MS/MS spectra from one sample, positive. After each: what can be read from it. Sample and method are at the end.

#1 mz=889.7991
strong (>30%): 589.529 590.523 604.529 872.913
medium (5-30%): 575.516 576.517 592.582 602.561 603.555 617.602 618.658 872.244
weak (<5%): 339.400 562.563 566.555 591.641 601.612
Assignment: Tentative composition C55H105N2O6+. Another ion of the same compound would help confirm this. RT 1676 s.

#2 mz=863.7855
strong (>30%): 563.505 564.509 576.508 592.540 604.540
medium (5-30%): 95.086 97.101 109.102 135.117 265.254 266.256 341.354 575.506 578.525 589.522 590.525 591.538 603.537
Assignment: Small ions: 135.117 C10H15+, 109.102 C8H13+, 97.101 C7H13+, 95.086 C7H11+. No confident formula. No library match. RT 1676 s.

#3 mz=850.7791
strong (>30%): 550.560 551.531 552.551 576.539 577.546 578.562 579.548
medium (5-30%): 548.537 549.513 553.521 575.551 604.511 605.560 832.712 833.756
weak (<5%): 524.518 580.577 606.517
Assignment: Composition C53H102NO6+; not identified further. The selected precursor is its M+2 isotope peak. RT 1676 s.

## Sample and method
Species: Homo sapiens
Instrument: LTQ Orbitrap Velos
Treatment: viral protein orf7b plasmid
Time: 48 h
Strain: HEK293T
Material: cells
Dataset: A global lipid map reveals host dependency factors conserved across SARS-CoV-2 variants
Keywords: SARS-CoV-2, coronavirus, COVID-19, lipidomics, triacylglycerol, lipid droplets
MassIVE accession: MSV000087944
